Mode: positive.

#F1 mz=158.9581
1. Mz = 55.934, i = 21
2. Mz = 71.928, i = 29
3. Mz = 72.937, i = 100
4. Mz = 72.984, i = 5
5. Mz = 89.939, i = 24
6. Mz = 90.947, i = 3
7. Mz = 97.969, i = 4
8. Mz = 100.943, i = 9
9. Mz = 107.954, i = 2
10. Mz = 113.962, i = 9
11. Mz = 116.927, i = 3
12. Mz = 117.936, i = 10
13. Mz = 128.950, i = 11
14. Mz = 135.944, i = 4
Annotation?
Reads as inorganic or metal-containing ion. (p = 0.80). Elutes at 28.1 min.

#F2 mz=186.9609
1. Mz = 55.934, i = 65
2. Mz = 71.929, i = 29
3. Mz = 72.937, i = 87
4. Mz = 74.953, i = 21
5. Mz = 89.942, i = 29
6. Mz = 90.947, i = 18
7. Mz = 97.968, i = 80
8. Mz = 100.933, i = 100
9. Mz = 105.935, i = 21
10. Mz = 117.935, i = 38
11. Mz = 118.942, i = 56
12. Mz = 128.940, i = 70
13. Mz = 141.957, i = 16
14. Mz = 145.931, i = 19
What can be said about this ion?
Reads as inorganic or metal-containing ion. (p = 0.80). Elutes at 28.0 min.

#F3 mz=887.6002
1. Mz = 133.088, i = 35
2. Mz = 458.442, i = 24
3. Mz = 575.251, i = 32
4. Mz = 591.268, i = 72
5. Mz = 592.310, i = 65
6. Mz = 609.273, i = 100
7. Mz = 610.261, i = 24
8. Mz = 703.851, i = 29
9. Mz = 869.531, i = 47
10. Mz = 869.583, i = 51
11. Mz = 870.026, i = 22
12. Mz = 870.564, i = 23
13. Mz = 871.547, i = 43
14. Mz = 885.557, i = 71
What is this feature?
Precursor loses NH3 to 870.564, H2O to 869.583. Formula: undetermined. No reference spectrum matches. Elutes at 27.1 min.

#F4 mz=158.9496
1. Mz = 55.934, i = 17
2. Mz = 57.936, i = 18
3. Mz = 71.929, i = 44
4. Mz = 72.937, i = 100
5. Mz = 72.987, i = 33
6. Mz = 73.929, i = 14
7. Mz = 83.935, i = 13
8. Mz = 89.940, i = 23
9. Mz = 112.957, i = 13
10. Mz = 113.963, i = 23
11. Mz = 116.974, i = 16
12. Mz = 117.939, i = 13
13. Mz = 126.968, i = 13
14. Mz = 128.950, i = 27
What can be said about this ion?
Reads as inorganic or metal-containing ion. (p = 0.80). Elutes at 27.5 min.

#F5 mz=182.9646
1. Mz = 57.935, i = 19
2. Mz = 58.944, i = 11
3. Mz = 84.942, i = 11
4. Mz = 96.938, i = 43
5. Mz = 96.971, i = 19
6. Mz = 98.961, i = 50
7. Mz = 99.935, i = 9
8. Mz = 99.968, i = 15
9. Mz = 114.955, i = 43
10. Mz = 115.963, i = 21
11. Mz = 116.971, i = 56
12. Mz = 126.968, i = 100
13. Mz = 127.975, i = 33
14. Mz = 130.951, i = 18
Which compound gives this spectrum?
Reads as inorganic or metal-containing ion. (p = 0.80). Elutes at 27.3 min.

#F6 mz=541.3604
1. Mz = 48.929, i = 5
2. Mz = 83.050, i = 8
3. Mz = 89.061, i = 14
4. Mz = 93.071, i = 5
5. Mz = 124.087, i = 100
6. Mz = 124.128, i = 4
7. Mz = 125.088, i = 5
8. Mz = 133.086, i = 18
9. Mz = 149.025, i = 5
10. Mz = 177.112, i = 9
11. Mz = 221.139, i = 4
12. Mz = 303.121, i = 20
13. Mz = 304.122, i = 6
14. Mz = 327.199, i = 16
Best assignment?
By mass alone: 93.071 C7H9+, 89.061 C4H9O2+, 83.050 C5H7O+. Formula: undetermined. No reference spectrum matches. Elutes at 24.6 min.

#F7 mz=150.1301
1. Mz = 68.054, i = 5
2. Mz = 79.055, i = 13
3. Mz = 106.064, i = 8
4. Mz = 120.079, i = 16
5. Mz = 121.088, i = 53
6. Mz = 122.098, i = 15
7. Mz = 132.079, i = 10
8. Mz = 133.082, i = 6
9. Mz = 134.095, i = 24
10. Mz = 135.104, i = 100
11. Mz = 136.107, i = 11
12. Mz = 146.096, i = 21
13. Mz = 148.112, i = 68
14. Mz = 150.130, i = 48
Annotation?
Precursor loses C2H4 to 122.098. By mass alone: 79.055 C6H7+. Formula: undetermined. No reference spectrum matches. Elutes at 27.2 min.

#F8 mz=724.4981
1. Mz = 169.025, i = 6, ann = C4H10O5P+
2. Mz = 261.222, i = 4, ann = C18H29O+
3. Mz = 335.269, i = 6, ann = C18H40O3P+
4. Mz = 429.250, i = 2
5. Mz = 595.473, i = 100
6. Mz = 595.726, i = 2
7. Mz = 596.475, i = 45
8. Mz = 597.474, i = 12
What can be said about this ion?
Composition C40H71NO8P+; not identified further. (p = 0.98). Elutes at 27.2 min.
Possible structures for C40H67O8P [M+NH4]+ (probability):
- CCC=CCC=CCC=CCCCCCCCC(=O)OCC(COP(=O)(O)OC)OC(=O)CCCCCCCC=CCC=CCC=CCC: 0.30
- not listed: 0.70

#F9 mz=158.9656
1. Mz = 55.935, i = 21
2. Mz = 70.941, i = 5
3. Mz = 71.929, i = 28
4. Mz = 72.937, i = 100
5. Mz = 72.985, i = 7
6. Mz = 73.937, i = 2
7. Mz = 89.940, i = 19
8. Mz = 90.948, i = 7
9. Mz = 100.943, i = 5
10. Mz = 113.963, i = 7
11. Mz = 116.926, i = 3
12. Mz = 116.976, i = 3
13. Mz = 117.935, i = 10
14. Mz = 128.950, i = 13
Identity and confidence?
Reads as inorganic or metal-containing ion. (p = 0.80). Elutes at 27.9 min.

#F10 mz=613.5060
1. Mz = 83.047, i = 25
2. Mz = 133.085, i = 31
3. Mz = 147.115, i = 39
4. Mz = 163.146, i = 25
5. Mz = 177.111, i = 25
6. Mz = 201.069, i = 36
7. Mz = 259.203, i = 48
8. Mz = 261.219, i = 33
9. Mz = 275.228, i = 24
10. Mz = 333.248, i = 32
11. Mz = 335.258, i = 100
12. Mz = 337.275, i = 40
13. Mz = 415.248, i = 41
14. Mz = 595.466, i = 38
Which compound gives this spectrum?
Formula: undetermined. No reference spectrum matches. Elutes at 24.8 min.

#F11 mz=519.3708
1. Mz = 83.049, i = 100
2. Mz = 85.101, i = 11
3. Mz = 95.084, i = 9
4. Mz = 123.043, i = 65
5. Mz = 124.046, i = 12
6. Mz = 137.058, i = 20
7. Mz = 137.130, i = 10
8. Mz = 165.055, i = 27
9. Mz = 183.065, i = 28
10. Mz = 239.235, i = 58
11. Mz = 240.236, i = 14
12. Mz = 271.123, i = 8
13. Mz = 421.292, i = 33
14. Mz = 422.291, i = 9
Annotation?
By mass alone: 85.101 C6H13+. Formula: undetermined. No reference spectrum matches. Elutes at 24.6 min.

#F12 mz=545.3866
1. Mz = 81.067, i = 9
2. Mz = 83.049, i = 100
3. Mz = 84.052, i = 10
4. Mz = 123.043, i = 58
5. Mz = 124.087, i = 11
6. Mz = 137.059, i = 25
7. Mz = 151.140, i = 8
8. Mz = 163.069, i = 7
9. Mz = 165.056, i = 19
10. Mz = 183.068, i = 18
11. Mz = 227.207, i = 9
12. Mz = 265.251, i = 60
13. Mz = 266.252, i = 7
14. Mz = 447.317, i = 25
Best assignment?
Formula: undetermined. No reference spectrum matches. Elutes at 24.7 min.

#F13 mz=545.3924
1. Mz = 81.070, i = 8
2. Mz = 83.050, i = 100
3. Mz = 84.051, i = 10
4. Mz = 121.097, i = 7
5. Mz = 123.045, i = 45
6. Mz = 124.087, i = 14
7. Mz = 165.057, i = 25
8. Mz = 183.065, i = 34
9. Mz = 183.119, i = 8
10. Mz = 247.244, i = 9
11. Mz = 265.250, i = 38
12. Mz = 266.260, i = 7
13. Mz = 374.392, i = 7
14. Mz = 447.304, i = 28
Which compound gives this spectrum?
By mass alone: 81.070 C6H9+. Formula: undetermined. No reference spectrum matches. Elutes at 24.7 min.

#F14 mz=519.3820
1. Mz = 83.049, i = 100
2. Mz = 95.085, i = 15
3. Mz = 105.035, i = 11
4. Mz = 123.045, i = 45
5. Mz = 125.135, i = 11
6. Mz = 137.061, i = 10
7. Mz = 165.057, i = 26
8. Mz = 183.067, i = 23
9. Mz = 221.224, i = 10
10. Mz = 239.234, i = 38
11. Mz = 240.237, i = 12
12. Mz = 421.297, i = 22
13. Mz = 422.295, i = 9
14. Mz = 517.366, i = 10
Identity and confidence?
Formula: undetermined. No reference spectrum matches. Elutes at 24.5 min.

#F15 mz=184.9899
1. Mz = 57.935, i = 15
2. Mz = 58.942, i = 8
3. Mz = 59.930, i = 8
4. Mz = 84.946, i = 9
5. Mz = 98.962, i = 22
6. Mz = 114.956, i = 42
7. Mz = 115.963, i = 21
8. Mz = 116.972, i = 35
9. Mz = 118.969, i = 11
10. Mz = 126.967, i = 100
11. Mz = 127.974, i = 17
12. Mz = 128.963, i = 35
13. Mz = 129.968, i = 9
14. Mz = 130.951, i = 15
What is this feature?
Reads as inorganic or metal-containing ion. (p = 0.80). Elutes at 27.4 min.

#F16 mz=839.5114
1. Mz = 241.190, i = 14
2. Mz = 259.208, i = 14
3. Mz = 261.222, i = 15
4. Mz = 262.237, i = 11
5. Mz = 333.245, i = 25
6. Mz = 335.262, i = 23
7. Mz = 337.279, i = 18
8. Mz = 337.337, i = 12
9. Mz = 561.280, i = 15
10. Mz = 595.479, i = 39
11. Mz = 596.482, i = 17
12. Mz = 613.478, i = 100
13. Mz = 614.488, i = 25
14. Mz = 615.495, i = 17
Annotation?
Best ion formula, uncertain: C45H76O12P+. Elutes at 27.3 min.

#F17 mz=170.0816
1. Mz = 67.055, i = 6, ann = C5H7+
2. Mz = 79.053, i = 8, ann = C6H7+
3. Mz = 81.061, i = 12
4. Mz = 94.067, i = 6
5. Mz = 95.049, i = 7, ann = C6H7O+
6. Mz = 96.051, i = 4
7. Mz = 96.079, i = 39, ann = C6H10N+
8. Mz = 97.083, i = 7
9. Mz = 106.067, i = 19
10. Mz = 124.076, i = 100, ann = C7H10NO+
11. Mz = 124.141, i = 4
12. Mz = 125.079, i = 16
13. Mz = 125.109, i = 5
14. Mz = 152.074, i = 9
What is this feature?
Composition C8H12NO3+; not identified further. A better scan would help confirm this. (p = 0.97). Elutes at 24.4 min.

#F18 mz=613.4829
1. Mz = 83.048, i = 6, ann = C5H7O+
2. Mz = 109.101, i = 8, ann = C8H13+
3. Mz = 124.085, i = 12
4. Mz = 133.087, i = 10
5. Mz = 201.077, i = 9, ann = C9H13O5+
6. Mz = 231.211, i = 6, ann = C17H27+
7. Mz = 259.208, i = 11
8. Mz = 261.223, i = 13, ann = C18H29O+
9. Mz = 333.244, i = 15, ann = C21H33O3+
10. Mz = 335.260, i = 19, ann = C21H35O3+
11. Mz = 337.273, i = 13, ann = C21H37O3+
12. Mz = 595.475, i = 15, ann = C39H63O4+
13. Mz = 596.470, i = 7
14. Mz = 613.484, i = 100, ann = C39H65O5+ precursor
What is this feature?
Best ion formula, uncertain: C39H65O5+. (p = 0.56). Elutes at 24.7 min.

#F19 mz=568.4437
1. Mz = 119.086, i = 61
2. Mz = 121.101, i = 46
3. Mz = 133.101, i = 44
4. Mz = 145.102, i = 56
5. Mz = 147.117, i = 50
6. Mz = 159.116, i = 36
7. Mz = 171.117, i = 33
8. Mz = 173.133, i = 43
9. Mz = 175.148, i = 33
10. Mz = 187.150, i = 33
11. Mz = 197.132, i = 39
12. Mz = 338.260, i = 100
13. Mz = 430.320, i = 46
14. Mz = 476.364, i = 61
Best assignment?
By mass alone: 171.117 C13H15+, 147.117 C11H15+, 121.101 C9H13+, 119.086 C9H11+. Formula: undetermined. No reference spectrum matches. Elutes at 24.2 min.

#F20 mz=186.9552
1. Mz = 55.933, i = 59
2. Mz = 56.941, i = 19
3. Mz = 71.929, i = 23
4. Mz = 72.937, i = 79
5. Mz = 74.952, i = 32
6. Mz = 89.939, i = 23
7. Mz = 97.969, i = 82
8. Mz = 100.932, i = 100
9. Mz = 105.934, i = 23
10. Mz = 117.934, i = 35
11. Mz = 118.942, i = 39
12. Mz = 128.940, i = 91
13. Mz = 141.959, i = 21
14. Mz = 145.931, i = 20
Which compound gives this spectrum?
Reads as inorganic or metal-containing ion. (p = 0.80). Elutes at 28.0 min.

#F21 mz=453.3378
1. Mz = 83.048, i = 9, ann = C5H7O+
2. Mz = 89.058, i = 5
3. Mz = 95.084, i = 4
4. Mz = 109.102, i = 10, ann = C8H13+
5. Mz = 124.086, i = 5
6. Mz = 133.084, i = 5
7. Mz = 135.120, i = 4
8. Mz = 149.133, i = 5, ann = C11H17+
9. Mz = 151.076, i = 100, ann = C9H11O2+
10. Mz = 152.077, i = 11
11. Mz = 163.147, i = 5, ann = C12H19+
12. Mz = 205.199, i = 3
13. Mz = 287.238, i = 11, ann = C20H31O+
14. Mz = 288.241, i = 3
Best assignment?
Best ion formula, uncertain: C30H45O3+. (p = 0.76). Elutes at 24.2 min.
Possible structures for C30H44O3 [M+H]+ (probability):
- CC(=O)Oc1cc2c(c(C)c1C)OC(C)(CCC=C(C)CCC=C(C)CCC=C(C)C)CC2: 0.09
- CC(=O)Oc1cc(C)c2c(c1C)CCC(C)(CCC=C(C)CCC=C(C)CCC=C(C)C)O2: 0.05
- not listed: 0.86

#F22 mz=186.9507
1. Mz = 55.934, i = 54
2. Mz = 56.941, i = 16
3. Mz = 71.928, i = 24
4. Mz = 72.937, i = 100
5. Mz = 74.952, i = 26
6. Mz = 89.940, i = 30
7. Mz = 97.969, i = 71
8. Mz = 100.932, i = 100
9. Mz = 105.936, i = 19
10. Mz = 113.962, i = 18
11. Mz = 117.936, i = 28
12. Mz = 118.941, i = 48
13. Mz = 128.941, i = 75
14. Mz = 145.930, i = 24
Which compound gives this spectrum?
Reads as inorganic or metal-containing ion. (p = 0.80). Elutes at 28.1 min.

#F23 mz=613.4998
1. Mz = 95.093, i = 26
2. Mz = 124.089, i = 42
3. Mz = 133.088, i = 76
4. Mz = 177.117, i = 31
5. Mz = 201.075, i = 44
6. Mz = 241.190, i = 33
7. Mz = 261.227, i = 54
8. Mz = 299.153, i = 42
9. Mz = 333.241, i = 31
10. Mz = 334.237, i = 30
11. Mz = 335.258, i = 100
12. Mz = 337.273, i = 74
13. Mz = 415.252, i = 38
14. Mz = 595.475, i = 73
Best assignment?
Formula: undetermined. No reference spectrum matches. Elutes at 24.7 min.

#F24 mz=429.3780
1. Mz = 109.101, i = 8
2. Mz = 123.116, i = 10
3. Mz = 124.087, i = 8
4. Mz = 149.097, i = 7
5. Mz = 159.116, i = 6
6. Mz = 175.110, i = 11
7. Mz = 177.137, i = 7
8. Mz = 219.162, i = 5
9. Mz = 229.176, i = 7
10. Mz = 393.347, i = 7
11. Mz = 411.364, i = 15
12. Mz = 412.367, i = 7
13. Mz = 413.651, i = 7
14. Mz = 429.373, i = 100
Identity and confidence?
Composition C29H49O2+; not identified further. A better scan would help confirm this. Elutes at 24.3 min.

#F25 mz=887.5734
1. Mz = 74.099, i = 3
2. Mz = 256.271, i = 3
3. Mz = 591.261, i = 9, ann = C35H35N4O5+
4. Mz = 591.586, i = 3
5. Mz = 592.262, i = 5, ann = C37H38NO6+
6. Mz = 607.242, i = 8
7. Mz = 608.285, i = 6
8. Mz = 609.278, i = 12
9. Mz = 635.492, i = 5
10. Mz = 869.553, i = 7, ann = C55H73N4O5+
11. Mz = 870.552, i = 5
12. Mz = 871.564, i = 3
13. Mz = 885.535, i = 13
14. Mz = 887.566, i = 100, ann = C55H75N4O6+ precursor
Annotation?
Best ion formula, uncertain: C55H75N4O6+. Class: Tetrapyrroles and derivatives. (p = 0.56). Elutes at 27.2 min.
Possible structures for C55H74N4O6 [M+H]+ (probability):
- Bacteriochlorophyll B, CC=C1c2cc3[nH]c4c(c3C)C(=O)C(C(=O)OC)c4c3nc(cc4[nH]c(cc(n2)C1C)c(C(C)=O)c4C)C(C)C3CCC(=O)OCC=C(C)CCCC(C)CCCC(C)CCCC(C)C: 0.12
- C=CC1=C(C)c2cc3[nH]c(c4c5[nH]c(cc6nc(cc1n2)C(CO)=C6CC)c(C)c5C(O)=C4C(=O)OC)C(CCC(=O)OCC=C(C)CCCC(C)CCCC(C)CCCC(C)C)C3C: 0.05
- C=Cc1c(=CO)c2cc3nc(c4c5nc(cc6[nH]c(cc1[nH]2)c(C)c6CC)=C(C)C5=C(O)C4C(=O)OC)C(CCC(=O)OCC=C(C)CCCC(C)CCCC(C)CCCC(C)C)C3C: 0.05
- C=Cc1c(C)c2cc3nc(c4c5[nH]c(cc6nc(cc1[nH]2)C(CO)=C6CC)c(C)c5C(O)=C4C(=O)OC)C(CCC(=O)OCC=C(C)CCCC(C)CCCC(C)CCCC(C)C)C3C: 0.05
- C=Cc1c(C)c2cc3nc(c4c5[nH]c(cc6nc(cc1[nH]2)C(C)(CC)C6=O)c(C)c5C(=O)C4C(=O)OC)C(CCC(=O)OCC=C(C)CCCC(C)CCCC(C)CCCC(C)C)C3C: 0.04
- not listed: 0.69

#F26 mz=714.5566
1. Mz = 83.049, i = 27, ann = C5H7O+
2. Mz = 233.233, i = 12
3. Mz = 262.255, i = 41, ann = C18H32N+
4. Mz = 272.253, i = 10
5. Mz = 504.468, i = 18
6. Mz = 516.476, i = 84, ann = C34H62NO2+
7. Mz = 516.744, i = 10
8. Mz = 517.479, i = 27
9. Mz = 518.482, i = 13
10. Mz = 534.485, i = 100, ann = C34H64NO3+
11. Mz = 535.495, i = 49
12. Mz = 536.501, i = 10
13. Mz = 696.537, i = 74, ann = C40H74NO8+
14. Mz = 697.544, i = 39
Best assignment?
A weak lead: HexCer 34:2;O3, C40H75NO9, [M+H]+. A better scan would help confirm this. (p = 0.61). Elutes at 24.2 min.

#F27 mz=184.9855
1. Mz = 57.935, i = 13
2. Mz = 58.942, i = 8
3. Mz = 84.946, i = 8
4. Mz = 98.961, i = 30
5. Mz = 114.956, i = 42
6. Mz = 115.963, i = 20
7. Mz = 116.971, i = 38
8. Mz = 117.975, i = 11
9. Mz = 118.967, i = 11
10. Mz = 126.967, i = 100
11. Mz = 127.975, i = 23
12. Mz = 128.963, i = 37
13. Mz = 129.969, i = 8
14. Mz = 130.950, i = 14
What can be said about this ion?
Reads as inorganic or metal-containing ion. (p = 0.80). Elutes at 27.3 min.

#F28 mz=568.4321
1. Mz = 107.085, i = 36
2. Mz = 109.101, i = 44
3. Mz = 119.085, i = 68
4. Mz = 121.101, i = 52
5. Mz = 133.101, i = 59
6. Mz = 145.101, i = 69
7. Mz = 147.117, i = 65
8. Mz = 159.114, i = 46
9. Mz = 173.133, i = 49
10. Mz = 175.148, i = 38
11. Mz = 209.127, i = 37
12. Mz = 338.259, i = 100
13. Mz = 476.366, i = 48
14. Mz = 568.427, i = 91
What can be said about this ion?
By mass alone: 173.133 C13H17+, 147.117 C11H15+, 145.101 C11H13+, 121.101 C9H13+. Formula: undetermined. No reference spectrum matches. Elutes at 24.1 min.

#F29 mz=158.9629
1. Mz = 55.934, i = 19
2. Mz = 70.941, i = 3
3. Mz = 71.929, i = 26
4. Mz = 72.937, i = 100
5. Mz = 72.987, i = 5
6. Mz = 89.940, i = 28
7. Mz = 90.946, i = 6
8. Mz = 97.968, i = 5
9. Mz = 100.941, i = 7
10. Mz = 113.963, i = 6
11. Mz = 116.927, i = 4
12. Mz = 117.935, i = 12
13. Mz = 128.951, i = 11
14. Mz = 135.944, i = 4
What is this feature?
Reads as inorganic or metal-containing ion. (p = 0.80). Elutes at 28.1 min.

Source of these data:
Listed for the study as a whole: Myoporeae, Eremophila, Bontia daphnoides, Myoporum
Acquired on: micrOTOF-Q II
Sample metadata: material: leaf extract
Data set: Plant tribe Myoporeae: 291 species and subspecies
